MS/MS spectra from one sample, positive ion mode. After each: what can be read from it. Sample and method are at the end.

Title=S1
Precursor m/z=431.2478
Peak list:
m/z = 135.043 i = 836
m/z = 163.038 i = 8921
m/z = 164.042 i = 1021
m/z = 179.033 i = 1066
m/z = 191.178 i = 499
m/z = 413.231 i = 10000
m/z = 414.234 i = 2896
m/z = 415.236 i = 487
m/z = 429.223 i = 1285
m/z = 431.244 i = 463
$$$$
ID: Likely Stachybotrysin B, CC(=O)OC1CCC2(C)C(CCC(C)C23Cc2c(O)cc(CO)c(C=O)c2O3)C1(C)C or a close isomer (C25H34O6, [M+H]+). Estimated probability 0.74. Eluted at 566 s.
Fragment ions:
  135.043: C8H7O2+
  163.038: C9H7O3+
  179.033: C9H7O4+
  191.178: C14H23+
  413.231: C25H33O5+ (H2O lost)
  431.244: C25H35O6+ precursor
Candidates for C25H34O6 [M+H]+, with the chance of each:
  Stachybotrysin B, CC(=O)OC1CCC2(C)C(CCC(C)C23Cc2c(O)cc(CO)c(C=O)c2O3)C1(C)C, p=0.25
  Myrothecisin C, CC(=O)OC1CC=C2C(CCC(C)C2(C)Cc2c(O)cc(CO)c(C=O)c2O)C1(C)C, p=0.06
  Hongoquercin B, CC(=O)OC1CCC2(C)C3Cc4c(cc(C)c(C(=O)O)c4O)OC3(C)CCC2C1(C)C, p=0.04
  CC(=O)OC1CCC2(C)C(CCC(C)C23Cc2c(cc(CO)c(C=O)c2O)O3)C1(C)C (in silico), p=0.03
  not listed, p=0.62

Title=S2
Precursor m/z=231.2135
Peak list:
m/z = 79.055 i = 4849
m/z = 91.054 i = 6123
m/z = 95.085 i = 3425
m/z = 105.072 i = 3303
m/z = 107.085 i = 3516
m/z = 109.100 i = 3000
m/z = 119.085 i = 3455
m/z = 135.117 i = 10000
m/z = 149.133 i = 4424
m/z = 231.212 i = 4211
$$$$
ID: Ion formula probably C17H27+. Estimated probability 0.86. Eluted at 500 s.
Fragment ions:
  91.054: C7H7+ (C10H20 lost)
  95.085: C7H11+ (C10H16 lost)
  107.085: C8H11+ (C9H16 lost)
  109.100: C8H13+ (C9H14 lost)
  119.085: C9H11+ (C8H16 lost)
  135.117: C10H15+ (C7H12 lost)
  149.133: C11H17+ (C6H10 lost)
  231.212: C17H27+ precursor
Candidates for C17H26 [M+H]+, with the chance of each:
  4b,8,8-trimethyl-1,4,5,6,7,8a,9,10-octahydrophenanthrene, CC1(C)CCCC2(C)C3=C(CC=CC3)CCC12, p=0.10
  not listed, p=0.90

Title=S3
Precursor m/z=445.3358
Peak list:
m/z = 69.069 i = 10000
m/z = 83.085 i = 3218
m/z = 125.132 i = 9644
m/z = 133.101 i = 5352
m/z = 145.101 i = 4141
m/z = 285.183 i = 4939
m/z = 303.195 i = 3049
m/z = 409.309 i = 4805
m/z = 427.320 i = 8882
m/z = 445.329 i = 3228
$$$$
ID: Likely formula C28H44O4 ([M+H]+, ion C28H45O4+). Estimated probability 0.88. Eluted at 675 s.
Fragment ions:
  69.069: C5H9+
  83.085: C6H11+
  125.132: C9H17+
  145.101: C11H13+
  285.183: C19H25O2+ (C9H20O2 lost)
  303.195: C19H27O3+ (C9H18O lost)
  409.309: C28H41O2+ (2 H2O lost)
  427.320: C28H43O3+ (H2O lost)
  445.329: C28H45O4+ precursor
Candidates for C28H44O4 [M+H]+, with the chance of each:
  3beta,5alpha,9alpha-trihydroxyergosta-7,22-dien-6-one, CC(C)C(C)C=CC(C)C1CCC2C3=CC(=O)C4(O)CC(O)CCC4(C)C3(O)CCC21C, p=0.33
  CC(C)C(C)C=CC(C)C1CCC2C3(CCC12C)CC(=O)C1(O)CC(O)CCC1(C)C3=O, p=0.08
  CC(C)C(C)C=CC(C)C1CCC2C1(C)CCC1C23OOC2(C=C3O)CC(O)CCC12C, p=0.07
  5,9-Epidioxy-3-hydroxyergost-7-en-6-one, CC(C)C(C)CCC(C)C1CCC2C3=CC(=O)C45CC(O)CCC4(C)C3(CCC21C)OO5, p=0.03
  not listed, p=0.49

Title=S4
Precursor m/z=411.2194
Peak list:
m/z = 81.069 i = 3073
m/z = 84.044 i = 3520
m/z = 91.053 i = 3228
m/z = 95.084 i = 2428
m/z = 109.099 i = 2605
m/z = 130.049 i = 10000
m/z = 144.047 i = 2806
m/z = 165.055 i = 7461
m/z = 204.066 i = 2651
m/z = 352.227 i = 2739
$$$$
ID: Low-mass fragments fit 130.049 C5H8NO3+, 84.044 C4H6NO+, 81.069 C6H9+. Possible markers: 84.044 (glutamate or glutamine fragment). No confident formula. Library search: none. Eluted at 543 s.

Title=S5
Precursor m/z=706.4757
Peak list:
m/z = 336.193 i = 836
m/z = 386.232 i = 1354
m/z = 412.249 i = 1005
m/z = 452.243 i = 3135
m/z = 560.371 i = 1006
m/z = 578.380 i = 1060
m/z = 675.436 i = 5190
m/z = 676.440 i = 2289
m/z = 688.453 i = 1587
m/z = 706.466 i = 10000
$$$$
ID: No confident formula. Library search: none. Eluted at 604 s.

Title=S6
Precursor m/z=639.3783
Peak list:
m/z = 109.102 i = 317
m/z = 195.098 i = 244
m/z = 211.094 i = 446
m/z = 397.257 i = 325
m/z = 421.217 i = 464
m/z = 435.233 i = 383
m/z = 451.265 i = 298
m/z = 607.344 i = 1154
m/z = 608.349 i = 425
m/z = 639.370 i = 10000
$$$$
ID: Precursor loses CH4O to 607.344. Low-mass fragments fit 109.102 C8H13+. No confident formula. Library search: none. Eluted at 572 s.

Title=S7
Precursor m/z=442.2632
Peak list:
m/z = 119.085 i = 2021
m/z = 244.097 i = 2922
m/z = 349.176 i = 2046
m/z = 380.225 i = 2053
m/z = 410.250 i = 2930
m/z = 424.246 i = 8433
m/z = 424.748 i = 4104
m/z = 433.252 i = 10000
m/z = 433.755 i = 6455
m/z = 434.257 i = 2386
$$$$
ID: Likely formula C26H35NO5 ([M+H]+, ion C26H36NO5+). Eluted at 519 s.

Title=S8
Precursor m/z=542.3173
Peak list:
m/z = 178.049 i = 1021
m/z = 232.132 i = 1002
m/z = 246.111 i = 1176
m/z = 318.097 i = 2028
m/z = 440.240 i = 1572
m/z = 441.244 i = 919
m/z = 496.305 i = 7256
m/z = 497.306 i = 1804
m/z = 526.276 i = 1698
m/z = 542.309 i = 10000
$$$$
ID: Precursor loses CH2O2 to 496.305. Formula candidates: C31H44NO7+, score 0.39. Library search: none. Eluted at 537 s.

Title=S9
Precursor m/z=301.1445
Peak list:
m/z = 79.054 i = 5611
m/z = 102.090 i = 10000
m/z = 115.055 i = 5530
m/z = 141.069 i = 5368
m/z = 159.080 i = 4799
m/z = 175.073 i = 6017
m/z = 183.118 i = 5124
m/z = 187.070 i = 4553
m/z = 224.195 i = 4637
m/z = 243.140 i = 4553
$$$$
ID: Ion formula probably C16H22NaO4+. This scan alone may not settle the call. Eluted at 537 s.

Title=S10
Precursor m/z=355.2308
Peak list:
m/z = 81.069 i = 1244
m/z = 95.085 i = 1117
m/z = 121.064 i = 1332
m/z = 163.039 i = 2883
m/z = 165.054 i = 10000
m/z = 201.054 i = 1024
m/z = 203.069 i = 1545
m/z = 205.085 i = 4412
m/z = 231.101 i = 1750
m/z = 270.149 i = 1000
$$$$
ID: Likely CC(C)=CCCC(C)=CCCC1(C)C=Cc2c(O)cc(C)c(C=O)c2O1 or a close isomer (C23H30O3, [M+H]+). Estimated probability 0.74. Eluted at 602 s.
Fragment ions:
  81.069: C6H9+
  95.085: C7H11+
  121.064: C8H9O+
  163.039: C9H7O3+ (C14H24 lost)
  165.054: C9H9O3+ (C14H22 lost)
  201.054: C12H9O3+ (C11H22 lost)
  203.069: C12H11O3+ (C11H20 lost)
  205.085: C12H13O3+ (C11H18 lost)
  231.101: C14H15O3+ (C9H16 lost)

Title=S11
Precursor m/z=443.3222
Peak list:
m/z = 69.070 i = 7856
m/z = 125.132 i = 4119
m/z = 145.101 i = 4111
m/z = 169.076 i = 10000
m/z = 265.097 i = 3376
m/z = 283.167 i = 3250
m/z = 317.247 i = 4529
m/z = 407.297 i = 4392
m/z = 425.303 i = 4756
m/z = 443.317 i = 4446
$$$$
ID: Likely formula C28H42O4 ([M+H]+, ion C28H43O4+). This scan alone may not settle the call. Estimated probability 0.80. Eluted at 652 s.
Fragment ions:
  69.070: C5H9+
  125.132: C9H17+
  145.101: C11H13+
  317.247: C21H33O2+ (C7H10O2 lost)
  425.303: C28H41O3+ (H2O lost)
  443.317: C28H43O4+ precursor

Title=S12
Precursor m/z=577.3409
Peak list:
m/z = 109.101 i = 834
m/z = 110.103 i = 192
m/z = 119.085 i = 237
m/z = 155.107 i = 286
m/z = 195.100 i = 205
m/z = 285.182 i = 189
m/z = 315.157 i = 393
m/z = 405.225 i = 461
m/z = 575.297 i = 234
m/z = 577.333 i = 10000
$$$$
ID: Ion formula probably C30H50NaO9+. Another ion of the same compound would help confirm this. Estimated probability 0.61. Eluted at 573 s.
Fragment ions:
  109.101: C8H13+
  119.085: C9H11+
  155.107: C9H15O2+
  195.100: C9H16NaO3+
  285.182: C17H26NaO2+
  577.333: C30H50NaO9+ precursor

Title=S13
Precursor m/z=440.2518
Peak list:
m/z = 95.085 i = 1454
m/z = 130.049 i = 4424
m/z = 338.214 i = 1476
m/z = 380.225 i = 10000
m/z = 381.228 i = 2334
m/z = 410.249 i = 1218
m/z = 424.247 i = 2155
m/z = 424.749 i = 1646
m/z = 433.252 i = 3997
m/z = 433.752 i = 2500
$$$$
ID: Ion formula probably C23H38NO5S+. Estimated probability 0.73. Eluted at 524 s.
Fragment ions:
  95.085: C7H11+
  130.049: C5H8NO3+
  338.214: C19H32NO2S+ (C4H6O3 lost)
  380.225: C21H34NO3S+ (C2H4O2 lost)

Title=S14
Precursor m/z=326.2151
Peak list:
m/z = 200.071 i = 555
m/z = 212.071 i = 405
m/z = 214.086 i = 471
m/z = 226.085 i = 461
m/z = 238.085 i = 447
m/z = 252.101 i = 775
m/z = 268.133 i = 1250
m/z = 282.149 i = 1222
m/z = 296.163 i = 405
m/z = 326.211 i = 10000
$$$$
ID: Likely formula C21H27NO2 ([M+H]+, ion C21H28NO2+). Estimated probability 0.76. Eluted at 626 s.
Fragment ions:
  200.071: C12H10NO2+ (C9H18 lost)
  212.071: C13H10NO2+ (C8H18 lost)
  214.086: C13H12NO2+ (C8H16 lost)
  226.085: C14H12NO2+ (C7H16 lost)
  268.133: C17H18NO2+ (C4H10 lost)
  282.149: C18H20NO2+ (C3H8 lost)
  296.163: C19H22NO2+ (C2H6 lost)
  326.211: C21H28NO2+ precursor

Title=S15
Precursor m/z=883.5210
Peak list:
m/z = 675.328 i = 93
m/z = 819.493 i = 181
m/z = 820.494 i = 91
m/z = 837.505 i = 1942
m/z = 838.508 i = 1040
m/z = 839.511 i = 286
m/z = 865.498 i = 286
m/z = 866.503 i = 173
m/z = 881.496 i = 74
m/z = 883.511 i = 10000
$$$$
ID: Precursor loses H2O to 865.498, CH2O2 to 837.505. No confident formula. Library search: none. Eluted at 521 s.

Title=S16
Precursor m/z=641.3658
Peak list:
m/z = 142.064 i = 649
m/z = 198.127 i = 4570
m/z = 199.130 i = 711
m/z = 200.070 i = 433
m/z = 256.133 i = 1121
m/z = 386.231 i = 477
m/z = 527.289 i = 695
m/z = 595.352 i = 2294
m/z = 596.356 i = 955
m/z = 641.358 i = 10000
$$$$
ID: Precursor loses CH2O2 to 595.352. Low-mass fragments fit 142.064 C10H8N+. No confident formula. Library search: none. Eluted at 521 s.

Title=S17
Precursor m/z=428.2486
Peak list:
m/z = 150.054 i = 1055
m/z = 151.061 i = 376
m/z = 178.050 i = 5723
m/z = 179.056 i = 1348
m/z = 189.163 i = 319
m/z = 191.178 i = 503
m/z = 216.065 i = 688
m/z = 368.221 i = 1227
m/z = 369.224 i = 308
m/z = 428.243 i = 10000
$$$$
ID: Tentatively Stachybomycin E, CC(=O)OC1CCC2(C)C(CCC(C)C23Cc2c(O)cc4c(c2O3)CN=C4O)C1(C)C or a related isomer (C25H33NO5, [M+H]+). Estimated probability 0.64. Eluted at 472 s.
Fragment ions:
  150.054: C8H8NO2+
  178.050: C9H8NO3+
  189.163: C14H21+
  191.178: C14H23+
  216.065: C12H10NO3+
  368.221: C23H30NO3+ (C2H4O2 lost)
  428.243: C25H34NO5+ precursor

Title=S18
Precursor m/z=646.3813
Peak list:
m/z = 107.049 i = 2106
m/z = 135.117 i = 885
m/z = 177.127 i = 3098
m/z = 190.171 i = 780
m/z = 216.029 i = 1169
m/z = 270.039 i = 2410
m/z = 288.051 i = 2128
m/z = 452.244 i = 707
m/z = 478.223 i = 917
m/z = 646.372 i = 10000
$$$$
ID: Low-mass fragments fit 135.117 C10H15+. No confident formula. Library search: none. Eluted at 560 s.

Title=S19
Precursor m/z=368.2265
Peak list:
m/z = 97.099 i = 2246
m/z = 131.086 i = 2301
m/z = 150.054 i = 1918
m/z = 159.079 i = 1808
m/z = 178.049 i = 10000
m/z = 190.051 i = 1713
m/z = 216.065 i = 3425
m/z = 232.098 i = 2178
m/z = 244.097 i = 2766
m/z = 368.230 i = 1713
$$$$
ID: Ion formula probably C23H30NO3+. Estimated probability 0.55. Eluted at 416 s.
Fragment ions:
  131.086: C10H11+
  150.054: C8H8NO2+
  178.049: C9H8NO3+ (C14H22 lost)
  216.065: C12H10NO3+ (C11H20 lost)
  232.098: C13H14NO3+ (C10H16 lost)
  244.097: C14H14NO3+ (C9H16 lost)

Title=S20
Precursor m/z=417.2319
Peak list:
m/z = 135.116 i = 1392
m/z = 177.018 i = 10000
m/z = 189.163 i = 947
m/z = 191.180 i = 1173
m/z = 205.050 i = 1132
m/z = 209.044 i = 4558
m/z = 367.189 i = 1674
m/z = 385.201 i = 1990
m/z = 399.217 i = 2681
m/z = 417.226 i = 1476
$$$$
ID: Likely formula C24H32O6 ([M+H]+, ion C24H33O6+). Estimated probability 0.81. Eluted at 418 s.
Fragment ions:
  135.116: C10H15+
  177.018: C9H5O4+
  189.163: C14H21+
  191.180: C14H23+
  205.050: C11H9O4+
  209.044: C10H9O5+
  367.189: C23H27O4+ (CH6O2 lost)
  385.201: C23H29O5+ (CH4O lost)
  399.217: C24H31O5+ (H2O lost)
  417.226: C24H33O6+ precursor
Candidates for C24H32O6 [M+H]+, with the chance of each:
  Stachartin G, COC1OC(=O)c2c1cc(O)c1c2OC2(C1)C(C)CCC1C(C)(C)C(O)CCC12C, p=0.26
  not listed, p=0.74

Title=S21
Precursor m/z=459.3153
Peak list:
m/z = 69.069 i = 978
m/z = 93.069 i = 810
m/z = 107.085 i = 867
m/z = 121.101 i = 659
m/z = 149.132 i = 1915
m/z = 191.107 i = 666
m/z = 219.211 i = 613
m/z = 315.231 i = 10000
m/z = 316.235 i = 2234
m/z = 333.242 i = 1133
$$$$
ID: Likely formula C28H42O5 ([M+H]+, ion C28H43O5+). Class: Prenol lipids. Estimated probability 0.85. Eluted at 618 s.
Fragment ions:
  69.069: C5H9+
  93.069: C7H9+
  107.085: C8H11+
  149.132: C11H17+
  191.107: C12H15O2+
  219.211: C16H27+
  315.231: C21H31O2+ (C7H12O3 lost)
  333.242: C21H33O3+ (C7H10O2 lost)
Candidates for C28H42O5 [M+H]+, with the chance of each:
  Chaxine B, CC(C)C(C)C=CC(C)C1CCC2C(=CC(=O)OC3(C)CCC(O)CC3=O)C(=O)CCC21C, p=0.36
  CC(C)C(C)C=CC(C)C1CCC2C(=CC(=O)OC3CCC(C)(O)C(=O)C3)C(=O)CCC21C, p=0.13
  not listed, p=0.51

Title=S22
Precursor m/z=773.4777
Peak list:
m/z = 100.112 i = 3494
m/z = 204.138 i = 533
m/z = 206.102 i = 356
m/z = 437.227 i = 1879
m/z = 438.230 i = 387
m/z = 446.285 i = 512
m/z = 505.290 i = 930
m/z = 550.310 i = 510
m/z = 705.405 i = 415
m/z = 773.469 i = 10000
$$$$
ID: Ion formula probably C41H65N4O10+. Estimated probability 0.59. Eluted at 593 s.
Fragment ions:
  100.112: C6H14N+
  204.138: C13H18NO+
  206.102: C8H16NO5+
  437.227: C22H33N2O7+
  446.285: C21H40N3O7+
  505.290: C27H41N2O7+
  550.310: C28H44N3O8+
  705.405: C36H57N4O10+ (C5H8 lost)
  773.469: C41H65N4O10+ precursor
Candidates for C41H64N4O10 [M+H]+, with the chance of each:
  Cymodepsipeptide, CC(C)=CCOc1ccc(CC2NC(=O)C(CC(C)C)OC(=O)C(C(C)C)OC(=O)C(CO)NC(=O)C(CC(C)C)NC(=O)C(CC(C)C)N(C)C2=O)cc1, p=0.11
  not listed, p=0.89

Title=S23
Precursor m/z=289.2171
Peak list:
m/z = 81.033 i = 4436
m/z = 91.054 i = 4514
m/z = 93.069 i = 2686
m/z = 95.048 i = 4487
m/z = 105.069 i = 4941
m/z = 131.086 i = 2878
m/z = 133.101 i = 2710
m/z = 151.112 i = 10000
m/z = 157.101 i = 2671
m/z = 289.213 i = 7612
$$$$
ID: Ion formula probably C19H29O2+. This scan alone may not settle the call. Estimated probability 0.79. Eluted at 504 s.
Fragment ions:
  81.033: C5H5O+
  91.054: C7H7+ (C12H22O2 lost)
  93.069: C7H9+ (C12H20O2 lost)
  95.048: C6H7O+ (C13H22O lost)
  105.069: C8H9+ (C11H20O2 lost)
  131.086: C10H11+ (C9H18O2 lost)
  151.112: C10H15O+ (C9H14O lost)
  157.101: C12H13+ (C7H16O2 lost)
  289.213: C19H29O2+ precursor
Candidates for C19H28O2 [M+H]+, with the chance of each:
  18-Methyl-19-nortestosterone, CCC12CCC3C4CCC(=O)C=C4CCC3C1CCC2O, p=0.04
  Normethandrone, CC1(O)CCC2C3CCC4=CC(=O)CCC4C3CCC21C, p=0.03
  CC12C=CC(=O)CC1CCC1C3CCCC3(CO)CCC12, p=0.03
  not listed, p=0.90

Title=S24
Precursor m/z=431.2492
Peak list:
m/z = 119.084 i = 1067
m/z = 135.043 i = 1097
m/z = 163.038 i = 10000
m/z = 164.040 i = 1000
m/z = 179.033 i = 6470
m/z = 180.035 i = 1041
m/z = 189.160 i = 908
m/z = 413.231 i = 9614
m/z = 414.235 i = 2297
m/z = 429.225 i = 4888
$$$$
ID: Likely Stachybotrysin B, CC(=O)OC1CCC2(C)C(CCC(C)C23Cc2c(O)cc(CO)c(C=O)c2O3)C1(C)C or a close isomer (C25H34O6, [M+H]+). Estimated probability 0.71. Eluted at 564 s.
Fragment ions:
  119.084: C9H11+
  135.043: C8H7O2+
  163.038: C9H7O3+
  179.033: C9H7O4+
  413.231: C25H33O5+ (H2O lost)
Candidates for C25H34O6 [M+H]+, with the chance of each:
  Stachybotrysin B, CC(=O)OC1CCC2(C)C(CCC(C)C23Cc2c(O)cc(CO)c(C=O)c2O3)C1(C)C, p=0.24
  Myrothecisin C, CC(=O)OC1CC=C2C(CCC(C)C2(C)Cc2c(O)cc(CO)c(C=O)c2O)C1(C)C, p=0.06
  Hongoquercin B, CC(=O)OC1CCC2(C)C3Cc4c(cc(C)c(C(=O)O)c4O)OC3(C)CCC2C1(C)C, p=0.04
  CC(=O)OC1CCC2(C)C(CCC(C)C23Cc2c(cc(CO)c(C=O)c2O)O3)C1(C)C (in silico), p=0.03
  not listed, p=0.63

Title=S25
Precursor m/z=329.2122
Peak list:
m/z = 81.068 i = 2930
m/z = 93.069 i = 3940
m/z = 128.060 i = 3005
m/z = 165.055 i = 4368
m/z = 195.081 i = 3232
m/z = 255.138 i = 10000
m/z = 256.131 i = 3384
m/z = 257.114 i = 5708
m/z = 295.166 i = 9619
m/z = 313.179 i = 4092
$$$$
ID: No confident formula. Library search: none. Eluted at 563 s.

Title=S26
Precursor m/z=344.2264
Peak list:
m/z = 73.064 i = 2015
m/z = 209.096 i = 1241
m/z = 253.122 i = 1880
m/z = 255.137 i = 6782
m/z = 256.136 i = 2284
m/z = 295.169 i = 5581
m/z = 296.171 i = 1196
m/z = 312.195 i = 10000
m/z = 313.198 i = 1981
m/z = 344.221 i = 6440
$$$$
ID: Likely formula C21H29NO3 ([M+H]+, ion C21H30NO3+). Estimated probability 0.90. Eluted at 596 s.
Fragment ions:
  73.064: C4H9O+
  255.137: C17H19O2+ (C4H11NO lost)
  295.169: C20H23O2+ (CH7NO lost)
  312.195: C20H26NO2+ (CH4O lost)
  344.221: C21H30NO3+ precursor

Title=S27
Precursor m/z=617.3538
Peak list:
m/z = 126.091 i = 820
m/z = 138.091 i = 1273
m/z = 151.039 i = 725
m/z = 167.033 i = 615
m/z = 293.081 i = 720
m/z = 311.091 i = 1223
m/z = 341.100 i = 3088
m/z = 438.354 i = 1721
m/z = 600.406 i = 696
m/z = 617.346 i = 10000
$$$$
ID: No confident formula. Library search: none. Eluted at 583 s.

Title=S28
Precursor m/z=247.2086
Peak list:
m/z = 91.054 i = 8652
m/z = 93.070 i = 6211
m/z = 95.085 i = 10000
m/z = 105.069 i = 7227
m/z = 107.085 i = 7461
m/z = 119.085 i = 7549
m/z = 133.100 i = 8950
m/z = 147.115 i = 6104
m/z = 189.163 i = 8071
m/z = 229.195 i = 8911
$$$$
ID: A weak lead: FA 17:3, C17H28O2, [M+H-H2O]+. Estimated probability 0.67. Eluted at 476 s.
Fragment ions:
  91.054: C7H7+ (C10H20O lost)
  93.070: C7H9+ (C10H18O lost)
  95.085: C7H11+ (C10H16O lost)
  105.069: C8H9+ (C9H18O lost)
  107.085: C8H11+ (C9H16O lost)
  119.085: C9H11+ (C8H16O lost)
  147.115: C11H15+ (C6H12O lost)
  189.163: C14H21+ (C3H6O lost)
  229.195: C17H25+ (H2O lost)

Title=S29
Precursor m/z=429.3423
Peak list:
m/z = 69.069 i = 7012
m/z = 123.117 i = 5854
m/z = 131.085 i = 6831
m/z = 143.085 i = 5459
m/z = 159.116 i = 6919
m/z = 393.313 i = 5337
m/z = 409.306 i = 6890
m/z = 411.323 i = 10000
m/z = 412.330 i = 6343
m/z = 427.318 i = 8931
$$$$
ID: Ion formula probably C28H45O3+. Estimated probability 0.82. Eluted at 633 s.
Fragment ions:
  69.069: C5H9+
  123.117: C9H15+
  131.085: C10H11+
  143.085: C11H11+
  159.116: C12H15+
  393.313: C28H41O+ (2 H2O lost)
  411.323: C28H43O2+ (H2O lost)

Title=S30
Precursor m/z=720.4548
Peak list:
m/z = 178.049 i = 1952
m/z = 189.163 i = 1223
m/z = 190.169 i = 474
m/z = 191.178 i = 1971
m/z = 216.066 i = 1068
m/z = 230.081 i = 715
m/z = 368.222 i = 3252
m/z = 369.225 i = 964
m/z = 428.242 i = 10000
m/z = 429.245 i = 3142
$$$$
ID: Formula candidates: C43H62NO8+, score 0.17; C40H66NO8S+, score 0.10. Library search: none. Eluted at 468 s.

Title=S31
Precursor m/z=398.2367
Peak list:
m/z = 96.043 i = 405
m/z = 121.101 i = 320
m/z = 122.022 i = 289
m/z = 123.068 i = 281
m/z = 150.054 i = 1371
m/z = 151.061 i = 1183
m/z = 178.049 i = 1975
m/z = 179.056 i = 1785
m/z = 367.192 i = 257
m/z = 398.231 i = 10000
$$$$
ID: Likely formula C24H31NO4 ([M+H]+, ion C24H32NO4+). Estimated probability 0.82. Eluted at 543 s.
Fragment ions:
  122.022: C6H4NO2+
  123.068: C7H9NO+•
  150.054: C8H8NO2+
  178.049: C9H8NO3+
  179.056: C9H9NO3+•
  367.192: C23H27O4+ (CH5N lost)
  398.231: C24H32NO4+ precursor

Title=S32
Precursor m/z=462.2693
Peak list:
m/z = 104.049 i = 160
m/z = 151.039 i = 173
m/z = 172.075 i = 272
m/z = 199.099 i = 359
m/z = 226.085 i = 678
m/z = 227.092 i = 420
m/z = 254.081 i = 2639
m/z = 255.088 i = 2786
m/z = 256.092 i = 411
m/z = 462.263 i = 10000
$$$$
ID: Ion formula probably C29H36NO4+. Estimated probability 0.60. Eluted at 550 s.
Fragment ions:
  104.049: C7H6N+
  151.039: C8H7O3+
  172.075: C11H10NO+
  199.099: C13H13NO+•
  226.085: C14H12NO2+
  227.092: C14H13NO2+•
  254.081: C15H12NO3+
  255.088: C15H13NO3+•
  462.263: C29H36NO4+ precursor
Candidates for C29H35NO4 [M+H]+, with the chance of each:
  CC1CCC2C(C)(C)C(O)CCC2(C)C12Cc1c(O)cc3c(c1O2)CN(c1ccccc1)C3=O (in silico), p=0.12
  not listed, p=0.88

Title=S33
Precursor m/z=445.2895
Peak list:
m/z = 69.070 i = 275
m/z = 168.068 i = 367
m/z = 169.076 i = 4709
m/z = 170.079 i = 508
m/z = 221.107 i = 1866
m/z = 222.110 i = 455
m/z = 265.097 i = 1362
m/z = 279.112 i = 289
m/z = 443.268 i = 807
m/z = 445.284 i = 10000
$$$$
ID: Low-mass fragments fit 69.070 C5H9+. Formula candidates: C29H37N2O2+, score 0.37. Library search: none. Eluted at 617 s.

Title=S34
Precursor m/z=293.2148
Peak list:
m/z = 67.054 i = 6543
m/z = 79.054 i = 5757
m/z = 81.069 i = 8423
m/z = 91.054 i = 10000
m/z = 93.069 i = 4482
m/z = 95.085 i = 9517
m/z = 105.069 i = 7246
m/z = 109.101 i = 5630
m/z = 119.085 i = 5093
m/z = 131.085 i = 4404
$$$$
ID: Likely formula C18H28O3 ([M+H]+, ion C18H29O3+). Estimated probability 0.80. Eluted at 457 s.
Fragment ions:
  67.054: C5H7+
  79.054: C6H7+
  81.069: C6H9+
  91.054: C7H7+
  93.069: C7H9+
  95.085: C7H11+ (C11H18O3 lost)
  105.069: C8H9+ (C10H20O3 lost)
  109.101: C8H13+ (C10H16O3 lost)
  119.085: C9H11+ (C9H18O3 lost)
  131.085: C10H11+ (C8H18O3 lost)

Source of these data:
Sample origin: Stachybotrys
Instrument: Xevo G2 Q-Tof
Sample: treatment: SAHA (HDAC inhibitor)
Project: Stachybotrys at
